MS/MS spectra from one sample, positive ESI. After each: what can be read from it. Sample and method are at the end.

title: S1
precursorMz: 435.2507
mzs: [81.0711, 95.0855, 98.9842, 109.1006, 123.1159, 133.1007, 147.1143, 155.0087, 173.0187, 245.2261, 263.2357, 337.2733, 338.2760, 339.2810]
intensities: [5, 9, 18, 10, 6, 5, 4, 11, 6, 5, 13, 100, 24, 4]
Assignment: A weak lead: LPA 18:2, C21H39O7P, [M+H]+. Elutes at 7.0 min.
Annotated peaks: 95.0855 C7H11+; 98.9842 H4O4P+; 109.1006 C8H13+; 123.1159 C9H15+; 133.1007 C10H13+; 245.2261 C18H29+; 263.2357 C18H31O+; 337.2733 C21H37O3+ loss of H3PO4

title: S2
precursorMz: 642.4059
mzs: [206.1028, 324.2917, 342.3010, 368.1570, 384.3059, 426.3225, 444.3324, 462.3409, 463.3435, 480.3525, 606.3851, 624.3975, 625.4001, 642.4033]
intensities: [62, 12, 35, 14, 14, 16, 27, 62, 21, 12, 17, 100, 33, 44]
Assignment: Losses from the precursor: 2 H2O to 606.3851, C6H10O5 to 480.3525, C6H12O6 to 462.3409. Formula: undetermined. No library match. Elutes at 6.1 min.

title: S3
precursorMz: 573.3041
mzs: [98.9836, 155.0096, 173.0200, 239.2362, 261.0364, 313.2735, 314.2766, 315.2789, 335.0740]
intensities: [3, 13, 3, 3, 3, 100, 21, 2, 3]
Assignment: Likely the lipid LPI 16:0 (C25H49O12P, [M+H]+). Elutes at 6.7 min.
Annotated peaks: 155.0096 C3H8O5P+; 313.2735 C19H37O3+

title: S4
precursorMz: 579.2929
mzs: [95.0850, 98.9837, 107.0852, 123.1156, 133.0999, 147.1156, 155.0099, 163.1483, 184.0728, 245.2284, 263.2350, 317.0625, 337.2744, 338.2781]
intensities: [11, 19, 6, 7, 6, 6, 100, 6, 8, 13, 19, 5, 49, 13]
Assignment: Best ion formula, uncertain: C27H48O11P+. Class: Glycerophospholipids. Elutes at 6.5 min.
Annotated peaks: 95.0850 C7H11+; 98.9837 H4O4P+; 107.0852 C8H11+; 123.1156 C9H15+; 133.0999 C10H13+; 147.1156 C11H15+; 155.0099 C3H8O5P+; 163.1483 C12H19+; 263.2350 C18H31O+; 317.0625 C9H18O10P+; 337.2744 C21H37O3+

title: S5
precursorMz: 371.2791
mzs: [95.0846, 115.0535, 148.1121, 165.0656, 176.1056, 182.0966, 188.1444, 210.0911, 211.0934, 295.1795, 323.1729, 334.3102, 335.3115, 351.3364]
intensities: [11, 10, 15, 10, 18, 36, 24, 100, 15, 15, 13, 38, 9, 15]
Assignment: Best ion formula, uncertain: C21H39O5+. This spectrum alone may not be enough to confirm it. Some main peaks are unassigned, so the spectrum may be mixed. Elutes at 5.9 min.

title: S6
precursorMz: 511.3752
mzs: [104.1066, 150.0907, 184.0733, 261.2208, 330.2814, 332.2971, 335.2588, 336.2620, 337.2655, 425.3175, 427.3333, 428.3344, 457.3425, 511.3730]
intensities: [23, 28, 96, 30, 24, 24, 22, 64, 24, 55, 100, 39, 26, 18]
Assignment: Losses from the precursor: 3 H2O to 457.3425. Fragments with one fitting formula: 104.1066 C5H14NO+. Formula: undetermined. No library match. Elutes at 6.4 min.

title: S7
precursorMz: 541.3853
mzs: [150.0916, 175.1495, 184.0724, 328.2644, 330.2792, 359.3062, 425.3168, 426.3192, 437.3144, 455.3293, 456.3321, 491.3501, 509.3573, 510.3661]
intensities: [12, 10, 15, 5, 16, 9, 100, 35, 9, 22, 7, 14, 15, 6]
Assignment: Losses from the precursor: CH4O to 509.3573. Fragments with one fitting formula: 150.0916 C9H12NO+. Formula: undetermined. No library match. Elutes at 6.0 min.

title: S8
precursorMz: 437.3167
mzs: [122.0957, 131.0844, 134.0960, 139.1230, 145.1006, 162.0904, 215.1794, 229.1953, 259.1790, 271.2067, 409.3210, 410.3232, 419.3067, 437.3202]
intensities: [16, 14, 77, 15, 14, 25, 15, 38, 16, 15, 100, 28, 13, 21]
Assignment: Best ion formula, uncertain: C28H41N2O2+. Elutes at 6.9 min.
Annotated peaks: 122.0957 C8H12N+; 131.0844 C10H11+; 134.0960 C9H12N+; 139.1230 C8H15N2+; 145.1006 C11H13+; 162.0904 C10H12NO+; 215.1794 C16H23+; 229.1953 C17H25+; 259.1790 C16H23N2O+; 409.3210 C27H41N2O+ loss of CO; 419.3067 C28H39N2O+ loss of H2O; 437.3202 precursor

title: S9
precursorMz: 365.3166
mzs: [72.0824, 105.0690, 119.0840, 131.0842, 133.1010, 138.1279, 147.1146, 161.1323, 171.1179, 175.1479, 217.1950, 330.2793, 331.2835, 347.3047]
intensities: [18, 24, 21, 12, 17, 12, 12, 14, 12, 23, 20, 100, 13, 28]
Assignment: A weak lead: FA 18:3;O amide of putrescine, C22H40N2O2, [M+H]+. Elutes at 5.7 min.
Annotated peaks: 105.0690 C8H9+; 131.0842 C10H11+; 133.1010 C10H13+; 138.1279 C9H16N+; 161.1323 C12H17+; 175.1479 C13H19+; 217.1950 C16H25+; 330.2793 C22H36NO+ loss of H2O + NH3; 347.3047 C22H39N2O+ loss of H2O

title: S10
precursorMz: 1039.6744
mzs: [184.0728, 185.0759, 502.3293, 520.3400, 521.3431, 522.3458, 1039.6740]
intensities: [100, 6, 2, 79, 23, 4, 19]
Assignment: Best ion formula, uncertain: C52H101N2O14P2+. Elutes at 6.7 min.

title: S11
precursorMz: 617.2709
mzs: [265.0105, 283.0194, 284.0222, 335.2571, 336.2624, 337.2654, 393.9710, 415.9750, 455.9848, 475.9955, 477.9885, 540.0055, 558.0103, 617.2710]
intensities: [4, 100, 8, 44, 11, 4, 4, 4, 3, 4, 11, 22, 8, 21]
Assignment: C27H47NaO12P+; most likely C27H47O12P as [M+Na]+. No structure assigned. Class: Glycerophospholipids. Elutes at 6.2 min.
Annotated peaks: 335.2571 C21H35O3+; 617.2710 precursor

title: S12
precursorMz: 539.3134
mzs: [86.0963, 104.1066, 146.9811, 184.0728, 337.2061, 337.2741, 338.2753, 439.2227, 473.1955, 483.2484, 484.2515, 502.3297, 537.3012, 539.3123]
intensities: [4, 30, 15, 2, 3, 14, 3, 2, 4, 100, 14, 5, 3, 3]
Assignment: Losses from the precursor: C4H8 to 483.2484. Fragments with one fitting formula: 104.1066 C5H14NO+. Formula: undetermined. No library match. Elutes at 6.8 min.

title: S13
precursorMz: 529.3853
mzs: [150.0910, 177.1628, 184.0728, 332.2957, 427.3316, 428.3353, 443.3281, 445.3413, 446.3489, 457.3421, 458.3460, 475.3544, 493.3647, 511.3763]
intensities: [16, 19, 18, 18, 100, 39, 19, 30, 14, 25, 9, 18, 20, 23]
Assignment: Best ion formula, uncertain: C28H53N2O7+. Elutes at 5.9 min.
Annotated peaks: 150.0910 C9H12NO+; 177.1628 C13H21+; 184.0728 C9H12O4+•; 332.2957 C22H38NO+; 427.3316 C27H43N2O2+; 443.3281 C27H43N2O3+ loss of CH10O4; 445.3413 C27H45N2O3+ loss of CH8O4; 457.3421 C28H45N2O3+ loss of H8O4; 475.3544 C28H47N2O4+ loss of 3 H2O; 493.3647 C28H49N2O5+ loss of 2 H2O

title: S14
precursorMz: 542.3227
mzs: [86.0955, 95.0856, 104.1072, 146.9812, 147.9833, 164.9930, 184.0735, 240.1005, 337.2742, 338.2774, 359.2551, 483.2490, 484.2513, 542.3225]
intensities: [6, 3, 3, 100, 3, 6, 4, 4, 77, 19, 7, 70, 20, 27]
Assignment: C26H50NNaO7P+; most likely C26H50NO7P as [M+Na]+. No structure assigned. Elutes at 6.7 min.
Annotated peaks: 86.0955 C5H12N+; 146.9812 C2H5NaO4P+; 337.2742 C21H37O3+; 483.2490 C23H41NaO7P+ loss of C3H9N; 542.3225 precursor

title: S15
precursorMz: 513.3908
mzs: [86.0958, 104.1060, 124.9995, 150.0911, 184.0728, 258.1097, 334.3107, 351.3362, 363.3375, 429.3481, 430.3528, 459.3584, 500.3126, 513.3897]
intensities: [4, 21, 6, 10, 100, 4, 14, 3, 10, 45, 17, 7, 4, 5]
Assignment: Fragments with one fitting formula: 150.0911 C9H12NO+, 104.1060 C5H14NO+. Formula: undetermined. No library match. Elutes at 6.5 min.

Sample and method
Source given for the study: food metagenome
MS platform: maXis
This injection: material: Grain_mixture_only_brewing; extract: ethanol-water (19:1); food category: food_source_plant; method: C18 reverse phase UHPLC, ESI positive, Bruker maXis impact HD; setting: solid material, frozen
Study: GFOP - Food - Beverage - Data set 1
